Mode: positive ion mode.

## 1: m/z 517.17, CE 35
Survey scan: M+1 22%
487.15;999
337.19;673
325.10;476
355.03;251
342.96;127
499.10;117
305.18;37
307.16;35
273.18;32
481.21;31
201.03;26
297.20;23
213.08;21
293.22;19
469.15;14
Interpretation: Best ion formula, uncertain: C26H29O11+. This spectrum alone may not be enough to confirm it. Retention time: 44.8 min.

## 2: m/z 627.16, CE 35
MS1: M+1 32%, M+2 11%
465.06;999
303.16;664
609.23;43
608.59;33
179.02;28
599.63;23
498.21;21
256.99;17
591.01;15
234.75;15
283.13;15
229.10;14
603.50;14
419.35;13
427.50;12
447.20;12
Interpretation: Best ion formula, uncertain: C27H31O17+. This spectrum alone may not be enough to confirm it. Retention time: 45.1 min.

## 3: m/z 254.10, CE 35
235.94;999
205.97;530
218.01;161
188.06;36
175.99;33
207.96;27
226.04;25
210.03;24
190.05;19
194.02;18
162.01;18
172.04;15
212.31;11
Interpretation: Best ion formula, uncertain: C12H16NO5+. This spectrum alone may not be enough to confirm it. Retention time: 45.1 min.

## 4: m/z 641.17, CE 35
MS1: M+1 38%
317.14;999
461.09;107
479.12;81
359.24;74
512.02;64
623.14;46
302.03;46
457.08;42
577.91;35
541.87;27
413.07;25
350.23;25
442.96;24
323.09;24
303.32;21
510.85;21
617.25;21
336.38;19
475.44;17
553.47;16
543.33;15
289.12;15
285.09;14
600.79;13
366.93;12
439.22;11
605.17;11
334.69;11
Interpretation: Best ion formula, uncertain: C28H33O17+. This spectrum alone may not be enough to confirm it. Confidence 0.61. Retention time: 45.6 min.

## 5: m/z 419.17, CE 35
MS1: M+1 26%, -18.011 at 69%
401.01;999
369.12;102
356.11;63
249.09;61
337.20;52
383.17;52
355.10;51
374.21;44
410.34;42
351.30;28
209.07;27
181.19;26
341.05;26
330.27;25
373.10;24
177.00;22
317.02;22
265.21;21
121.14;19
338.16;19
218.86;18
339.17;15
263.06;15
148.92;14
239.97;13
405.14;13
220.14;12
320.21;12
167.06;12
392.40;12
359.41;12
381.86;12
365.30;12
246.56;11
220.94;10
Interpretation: Best ion formula, uncertain: C22H27O8+. This spectrum alone may not be enough to confirm it. Retention time: 46.0 min.

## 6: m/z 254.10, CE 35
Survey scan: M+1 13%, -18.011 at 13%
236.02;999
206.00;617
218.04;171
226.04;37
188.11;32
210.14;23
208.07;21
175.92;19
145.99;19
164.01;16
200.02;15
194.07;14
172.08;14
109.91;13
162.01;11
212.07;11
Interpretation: Best ion formula, uncertain: C12H16NO5+. This spectrum alone may not be enough to confirm it. Retention time: 46.2 min.

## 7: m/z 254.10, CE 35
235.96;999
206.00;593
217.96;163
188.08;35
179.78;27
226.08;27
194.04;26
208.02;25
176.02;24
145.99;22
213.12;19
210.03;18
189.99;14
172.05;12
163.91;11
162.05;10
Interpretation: Best ion formula, uncertain: C12H16NO5+. This spectrum alone may not be enough to confirm it. Retention time: 46.6 min.

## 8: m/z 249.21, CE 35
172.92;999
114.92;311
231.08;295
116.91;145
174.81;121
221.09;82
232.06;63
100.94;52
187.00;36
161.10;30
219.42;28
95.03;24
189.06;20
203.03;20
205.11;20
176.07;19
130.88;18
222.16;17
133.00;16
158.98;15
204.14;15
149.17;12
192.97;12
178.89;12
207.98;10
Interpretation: Best ion formula, uncertain: C13H29O4+. This spectrum alone may not be enough to confirm it. Retention time: 46.9 min.

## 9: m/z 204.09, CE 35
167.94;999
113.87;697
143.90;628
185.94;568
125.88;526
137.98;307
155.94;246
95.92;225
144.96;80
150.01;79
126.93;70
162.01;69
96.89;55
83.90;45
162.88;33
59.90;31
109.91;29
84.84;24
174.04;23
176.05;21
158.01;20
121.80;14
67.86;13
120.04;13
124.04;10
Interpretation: Best ion formula, uncertain: C8H14NO5+. This spectrum alone may not be enough to confirm it. Retention time: 46.9 min.

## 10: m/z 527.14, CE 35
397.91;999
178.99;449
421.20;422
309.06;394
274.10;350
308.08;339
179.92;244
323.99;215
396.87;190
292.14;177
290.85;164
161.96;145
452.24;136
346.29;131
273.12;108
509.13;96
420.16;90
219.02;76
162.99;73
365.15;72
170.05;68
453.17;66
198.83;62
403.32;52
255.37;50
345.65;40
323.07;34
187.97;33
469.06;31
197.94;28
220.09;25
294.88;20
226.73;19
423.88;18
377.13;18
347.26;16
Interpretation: Best ion formula, uncertain: C21H28NaO14+. This spectrum alone may not be enough to confirm it. Retention time: 48.5 min.

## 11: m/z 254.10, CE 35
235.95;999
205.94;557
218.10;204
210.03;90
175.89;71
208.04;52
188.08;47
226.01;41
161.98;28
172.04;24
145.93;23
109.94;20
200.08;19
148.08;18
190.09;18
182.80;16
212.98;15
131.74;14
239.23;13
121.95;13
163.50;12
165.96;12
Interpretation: Best ion formula, uncertain: C12H16NO5+. This spectrum alone may not be enough to confirm it. Retention time: 48.7 min.

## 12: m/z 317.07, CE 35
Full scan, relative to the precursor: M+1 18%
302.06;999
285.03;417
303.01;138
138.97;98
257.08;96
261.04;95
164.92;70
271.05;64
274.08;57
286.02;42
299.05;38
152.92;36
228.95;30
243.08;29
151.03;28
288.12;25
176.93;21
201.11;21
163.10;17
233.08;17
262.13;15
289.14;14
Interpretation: Best ion formula, uncertain: C16H13O7+. This spectrum alone may not be enough to confirm it. Retention time: 49.0 min.

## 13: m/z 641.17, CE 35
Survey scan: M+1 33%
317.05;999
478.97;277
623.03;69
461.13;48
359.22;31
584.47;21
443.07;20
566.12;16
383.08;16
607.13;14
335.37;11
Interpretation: Best ion formula, uncertain: C28H33O17+. This spectrum alone may not be enough to confirm it. Retention time: 49.2 min.

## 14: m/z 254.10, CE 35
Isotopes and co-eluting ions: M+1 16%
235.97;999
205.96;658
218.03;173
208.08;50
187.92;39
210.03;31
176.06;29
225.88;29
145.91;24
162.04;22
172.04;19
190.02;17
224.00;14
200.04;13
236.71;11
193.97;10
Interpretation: Best ion formula, uncertain: C12H16NO5+. This spectrum alone may not be enough to confirm it. Retention time: 51.4 min.

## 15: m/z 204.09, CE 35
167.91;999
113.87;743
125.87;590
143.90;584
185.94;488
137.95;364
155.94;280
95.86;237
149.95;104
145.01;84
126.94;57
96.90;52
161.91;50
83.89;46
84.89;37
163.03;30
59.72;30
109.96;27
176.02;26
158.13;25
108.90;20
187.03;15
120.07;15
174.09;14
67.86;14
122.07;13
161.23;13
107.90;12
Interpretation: Best ion formula, uncertain: C8H14NO5+. This spectrum alone may not be enough to confirm it. Retention time: 51.9 min.

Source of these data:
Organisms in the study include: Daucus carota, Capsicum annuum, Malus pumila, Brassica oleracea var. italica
MS platform: LTQ-FT (Thermo Fisher Scientific)
Sample: organism: Allium cepa; tissue: peeled bulb; isolate: KDRI2022_SE62_KP012
Study: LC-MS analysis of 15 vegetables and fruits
